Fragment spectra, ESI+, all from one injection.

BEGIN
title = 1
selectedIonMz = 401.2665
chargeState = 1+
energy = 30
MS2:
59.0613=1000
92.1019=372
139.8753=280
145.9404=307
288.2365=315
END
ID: Ion formula probably C20H42KO5+. This ion alone may not settle the call. Some main peaks are unassigned, so the spectrum may be mixed. Retention time: 1.8 min.

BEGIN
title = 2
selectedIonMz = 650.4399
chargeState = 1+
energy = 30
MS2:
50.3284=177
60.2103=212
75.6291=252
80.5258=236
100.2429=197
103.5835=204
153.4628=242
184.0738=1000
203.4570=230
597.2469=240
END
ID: Ion formula probably C33H65NO9P+. This scan alone may not settle the call. Some main peaks are unassigned, so the spectrum may be mixed. Retention time: 1.8 min.

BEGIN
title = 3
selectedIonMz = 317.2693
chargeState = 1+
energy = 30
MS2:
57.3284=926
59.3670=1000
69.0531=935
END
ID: The ion is C18H37O4+. This ion alone may not settle the call. Some main peaks are unassigned, so the spectrum may be mixed. Retention time: 1.8 min.

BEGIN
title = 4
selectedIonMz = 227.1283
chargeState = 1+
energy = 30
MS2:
81.0705=439 "C6H9+"
85.0651=489 "C5H9O+"
92.1029=979
95.0861=445 "C7H11+"
109.1013=498 "C8H13+"
121.1014=485 "C9H13+"
123.0807=1000 "C8H11O+"
142.1430=398
145.8324=435
191.1790=435
END
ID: Ion formula probably C12H19O4+. The spectrum may be mixed. Retention time: 1.8 min.

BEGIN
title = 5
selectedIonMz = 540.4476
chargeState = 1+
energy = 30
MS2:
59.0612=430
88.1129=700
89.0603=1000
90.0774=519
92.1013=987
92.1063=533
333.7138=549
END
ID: Ion formula probably C28H62NO8+. This scan alone may not settle the call. Some main peaks are unassigned, so the spectrum may be mixed. Retention time: 1.8 min.

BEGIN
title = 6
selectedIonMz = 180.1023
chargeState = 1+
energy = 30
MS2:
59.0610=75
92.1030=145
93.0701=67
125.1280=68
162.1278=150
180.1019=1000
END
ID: Ion formula probably C10H14NO2+. This scan alone may not settle the call. Retention time: 1.8 min.

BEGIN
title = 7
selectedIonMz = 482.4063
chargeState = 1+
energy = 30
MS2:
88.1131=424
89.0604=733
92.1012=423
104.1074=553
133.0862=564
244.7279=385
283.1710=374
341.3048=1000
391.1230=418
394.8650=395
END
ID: The ion is C25H56NO7+. This scan alone may not settle the call. Some main peaks are unassigned, so the spectrum may be mixed. The spectrum may be mixed. Retention time: 1.8 min.

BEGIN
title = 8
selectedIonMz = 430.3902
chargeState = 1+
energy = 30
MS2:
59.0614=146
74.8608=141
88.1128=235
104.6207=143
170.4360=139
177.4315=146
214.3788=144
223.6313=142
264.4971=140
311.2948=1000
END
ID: Ion formula probably C25H52NO4+. Some main peaks are unassigned, so the spectrum may be mixed. The spectrum may be mixed. Retention time: 1.8 min.

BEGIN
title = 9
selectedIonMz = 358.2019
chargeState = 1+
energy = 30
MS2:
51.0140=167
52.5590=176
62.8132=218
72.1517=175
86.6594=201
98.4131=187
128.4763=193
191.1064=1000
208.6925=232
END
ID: Ion formula probably C21H28NO4+. This scan alone may not settle the call. Some main peaks are unassigned, so the spectrum may be mixed. Retention time: 1.8 min.

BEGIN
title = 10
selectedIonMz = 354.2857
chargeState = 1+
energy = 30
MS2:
57.0706=85 "C4H9+"
59.0501=141 "C3H7O+"
92.1044=139
103.0760=1000 "C5H11O2+"
221.0868=105
283.7372=117
END
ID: Ion C17H40NO6+, likely [M+NH4]+ of C17H36O6; structure open. Class: Organooxygen compounds. Retention time: 1.8 min.
Chance of each structure for C17H36O6 [M+NH4]+: CCCCOCCOCCOCOCCOCCOCCCC: 0.23 | other: 0.77

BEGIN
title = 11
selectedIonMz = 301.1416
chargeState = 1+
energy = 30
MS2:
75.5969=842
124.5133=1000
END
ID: The ion is C16H22NaO4+. This ion alone may not settle the call. Some main peaks are unassigned, so the spectrum may be mixed. Retention time: 1.9 min.

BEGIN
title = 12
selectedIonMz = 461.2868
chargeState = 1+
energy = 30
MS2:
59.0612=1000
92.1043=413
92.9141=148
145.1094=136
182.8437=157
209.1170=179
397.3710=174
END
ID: Low-mass fragments fit 145.1094 C5H13N4O+, 59.0612 C2H7N2+. Retention time: 1.9 min.

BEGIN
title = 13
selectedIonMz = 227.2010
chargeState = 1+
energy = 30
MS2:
90.1129=326
92.1018=1000
92.1066=344
95.0859=799 "C7H11+"
107.0854=323 "C8H11+"
109.1012=379 "C8H13+"
121.1012=515 "C9H13+"
123.0807=559 "C8H11O+"
149.0237=376
191.1084=329
END
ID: Ion formula probably C14H27O2+. The spectrum may be mixed. Retention time: 1.9 min.
Chance of each structure for C14H26O2 [M+H]+: 9E-Dodecenyl acetate, CCC=CCCCCCCCCOC(C)=O: 0.20 | 8E-Dodecenyl acetate, CCCC=CCCCCCCCOC(C)=O: 0.07 | 7E-Dodecenyl acetate, CCCCC=CCCCCCCOC(C)=O: 0.04 | other: 0.69

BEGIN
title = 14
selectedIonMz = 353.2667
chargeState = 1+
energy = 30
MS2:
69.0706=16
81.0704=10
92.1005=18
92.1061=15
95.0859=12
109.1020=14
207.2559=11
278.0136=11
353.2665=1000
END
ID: The ion is C19H38NaO4+. This ion alone may not settle the call. Retention time: 1.9 min.

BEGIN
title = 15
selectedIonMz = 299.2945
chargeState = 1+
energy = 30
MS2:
57.0709=722 "C4H9+"
69.0708=185 "C5H9+"
71.0864=496 "C5H11+"
81.0707=166 "C6H9+"
83.0863=202 "C6H11+"
85.1020=275 "C6H13+"
89.0605=317
95.0862=268 "C7H11+"
103.0759=288 "C5H11O2+"
257.2475=1000
END
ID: Ion C19H39O2+, likely [M+H]+ of C19H38O2; structure open. Class: Fatty Acyls. Retention time: 1.9 min.

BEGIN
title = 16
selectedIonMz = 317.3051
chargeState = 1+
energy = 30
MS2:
57.0709=701 "C4H9+"
69.0707=154 "C5H9+"
71.0864=525 "C5H11+"
83.0863=128 "C6H11+"
85.1020=280 "C6H13+"
89.0604=260
95.0861=172 "C7H11+"
97.1019=102 "C7H13+"
103.0759=251 "C5H11O2+"
257.2474=1000
END
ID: Ion formula probably C19H41O3+. Retention time: 1.9 min.

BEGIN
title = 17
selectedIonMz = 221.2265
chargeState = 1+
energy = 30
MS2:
55.0551=61 "C4H7+"
67.0552=274 "C5H7+"
81.0707=497 "C6H9+"
83.0863=118 "C6H11+"
95.0862=646 "C7H11+"
104.1075=314
109.1016=353 "C8H13+"
118.1230=1000
123.1172=151 "C9H15+ (loss of C7H14)"
221.2268=65 "C16H29+ (precursor)"
END
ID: The ion is C16H29+. Retention time: 1.9 min.

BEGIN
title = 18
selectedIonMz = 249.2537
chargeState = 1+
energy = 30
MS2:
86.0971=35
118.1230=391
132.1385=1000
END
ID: Low-mass fragments fit 132.1385 C7H18NO+, 118.1230 C6H16NO+. Retention time: 1.9 min.

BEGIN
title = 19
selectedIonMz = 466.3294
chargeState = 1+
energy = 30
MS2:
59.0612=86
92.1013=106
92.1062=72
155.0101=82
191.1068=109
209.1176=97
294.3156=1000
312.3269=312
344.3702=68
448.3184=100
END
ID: Ion formula probably C23H49NO6P+. This scan alone may not settle the call. Retention time: 1.9 min.

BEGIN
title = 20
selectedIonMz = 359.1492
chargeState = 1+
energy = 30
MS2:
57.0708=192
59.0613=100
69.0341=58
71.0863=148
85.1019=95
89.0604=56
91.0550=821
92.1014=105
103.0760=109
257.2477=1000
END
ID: Low-mass fragments fit 103.0760 C5H11O2+, 91.0550 C7H7+, 89.0604 C4H9O2+, 85.1019 C6H13+, 71.0863 C5H11+, 69.0341 C4H5O+, 59.0613 C2H7N2+, 57.0708 C4H9+. Commonly read as 91.0550 (benzyl or tropylium), though other structures fit. Retention time: 1.9 min.

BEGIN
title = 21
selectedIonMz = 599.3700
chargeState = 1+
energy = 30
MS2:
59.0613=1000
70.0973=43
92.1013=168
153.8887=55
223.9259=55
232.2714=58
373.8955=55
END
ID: Low-mass fragments fit 59.0613 C2H7N2+. Formula candidates: C34H51N2O7+ 0.12. Retention time: 1.9 min.

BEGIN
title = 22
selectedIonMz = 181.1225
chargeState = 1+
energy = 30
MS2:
98.9759=439
107.0866=120 "C8H11+ (loss of C3H6O2)"
116.9863=316
121.1017=278 "C9H13+ (loss of C2H4O2)"
123.0806=1000 "C8H11O+ (loss of C3H6O)"
135.0803=126 "C9H11O+ (loss of C2H6O)"
135.1172=127 "C10H15+ (loss of CH2O2)"
139.0755=143 "C8H11O2+ (loss of C3H6)"
140.1051=185
163.1120=146 "C11H15O+ (loss of H2O)"
END
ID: Ion C11H17O2+, likely [M+H]+ of C11H16O2; structure open. The spectrum may be mixed. Retention time: 2.0 min.

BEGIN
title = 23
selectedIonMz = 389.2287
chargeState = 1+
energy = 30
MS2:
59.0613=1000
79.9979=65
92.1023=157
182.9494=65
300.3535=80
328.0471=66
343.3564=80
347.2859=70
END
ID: Low-mass fragments fit 59.0613 C2H7N2+. Formula candidates: C18H33N2O7+ 0.32. The spectrum may be mixed. Retention time: 2.0 min.

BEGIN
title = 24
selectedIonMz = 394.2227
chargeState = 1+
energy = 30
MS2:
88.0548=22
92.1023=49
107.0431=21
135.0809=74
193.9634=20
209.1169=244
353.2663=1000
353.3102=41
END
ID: The ion is C21H32NO6+. This scan alone may not settle the call. Some main peaks are unassigned, so the spectrum may be mixed. Retention time: 2.0 min.

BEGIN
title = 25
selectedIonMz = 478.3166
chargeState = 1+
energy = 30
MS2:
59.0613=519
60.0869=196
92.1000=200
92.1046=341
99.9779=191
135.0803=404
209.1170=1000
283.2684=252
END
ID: The ion is C27H44NO6+. This scan alone may not settle the call. Retention time: 2.0 min.

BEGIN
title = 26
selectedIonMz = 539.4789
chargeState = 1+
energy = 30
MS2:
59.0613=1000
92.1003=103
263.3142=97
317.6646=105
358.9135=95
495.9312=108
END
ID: Low-mass fragments fit 59.0613 C2H7N2+. Formula candidates: C32H63N2O4+ 0.30. Retention time: 2.0 min.

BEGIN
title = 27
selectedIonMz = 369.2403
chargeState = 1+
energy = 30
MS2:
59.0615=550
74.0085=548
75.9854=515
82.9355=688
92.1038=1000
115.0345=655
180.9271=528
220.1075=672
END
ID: The ion is C19H38KO4+. This ion alone may not settle the call. Some main peaks are unassigned, so the spectrum may be mixed. Retention time: 2.1 min.

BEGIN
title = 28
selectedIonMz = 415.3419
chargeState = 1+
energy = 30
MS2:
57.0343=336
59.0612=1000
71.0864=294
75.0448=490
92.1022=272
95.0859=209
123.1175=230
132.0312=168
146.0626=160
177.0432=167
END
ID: Ion C24H47O5+, likely [M+H]+ of C24H46O5; structure open. Some main peaks are unassigned, so the spectrum may be mixed. Retention time: 2.1 min.

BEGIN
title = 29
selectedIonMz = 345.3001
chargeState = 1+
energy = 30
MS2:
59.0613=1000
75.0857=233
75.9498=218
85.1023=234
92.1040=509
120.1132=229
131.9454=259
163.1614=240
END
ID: Ion formula probably C20H41O4+. This scan alone may not settle the call. Some main peaks are unassigned, so the spectrum may be mixed. The spectrum may be mixed. Retention time: 2.1 min.

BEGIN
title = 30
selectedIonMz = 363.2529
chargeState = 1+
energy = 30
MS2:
52.0627=146
57.0708=837 "C4H9+"
58.8986=146
59.0613=206
87.9332=163
99.1348=154
149.0239=1000 "C8H5O3+"
221.2775=198
283.0127=189
356.6872=179
END
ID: Tentatively Diheptyl phthalate, CCCCCCCOC(=O)c1ccccc1C(=O)OCCCCCCC or a related isomer (C22H34O4, [M+H]+). Retention time: 2.1 min.
Chance of each structure for C22H34O4 [M+H]+: Diisoheptyl phthalate, CC(C)CCCCOC(=O)c1ccccc1C(=O)OCCCCC(C)C: 0.27 | Diheptyl phthalate, CCCCCCCOC(=O)c1ccccc1C(=O)OCCCCCCC: 0.14 | Butyl decyl phthalate, CCCCCCCCCCOC(=O)c1ccccc1C(=O)OCCCC: 0.03 | other: 0.56

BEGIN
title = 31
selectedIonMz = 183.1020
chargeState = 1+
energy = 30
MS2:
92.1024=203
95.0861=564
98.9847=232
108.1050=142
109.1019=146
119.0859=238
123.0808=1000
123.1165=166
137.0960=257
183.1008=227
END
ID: Mass differences fit C2H4O2 to 123.0808. Low-mass fragments fit 119.0859 C9H11+, 109.1019 C8H13+, 95.0861 C7H11+. The spectrum may be mixed. Retention time: 2.1 min.

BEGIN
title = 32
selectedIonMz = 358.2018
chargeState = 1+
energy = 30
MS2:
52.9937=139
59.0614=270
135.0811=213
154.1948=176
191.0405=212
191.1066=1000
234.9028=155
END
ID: Ion formula probably C21H28NO4+. Retention time: 2.1 min.

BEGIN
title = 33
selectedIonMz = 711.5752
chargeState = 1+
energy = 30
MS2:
59.0612=360
63.9017=102
65.9210=97
92.1041=451
266.0799=107
324.3387=124
353.2673=1000 "C19H38NaO4+"
381.2993=611 "C21H42NaO4+"
596.5829=124
END
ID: Ion formula probably C40H80NaO8+. This ion alone may not settle the call. Retention time: 2.1 min.

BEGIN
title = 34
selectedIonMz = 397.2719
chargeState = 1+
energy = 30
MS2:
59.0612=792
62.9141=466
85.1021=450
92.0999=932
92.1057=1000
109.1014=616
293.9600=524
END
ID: The ion is C21H42KO4+. This ion alone may not settle the call. Some main peaks are unassigned, so the spectrum may be mixed. Retention time: 2.2 min.

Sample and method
Organism: Homo sapiens
MS platform: Thermo Q Exactive Orbitrap
Method: positive ion mode, C18 reversed phase
Extract: methanol
Material: melanoma cells
Strain: A375
Sample: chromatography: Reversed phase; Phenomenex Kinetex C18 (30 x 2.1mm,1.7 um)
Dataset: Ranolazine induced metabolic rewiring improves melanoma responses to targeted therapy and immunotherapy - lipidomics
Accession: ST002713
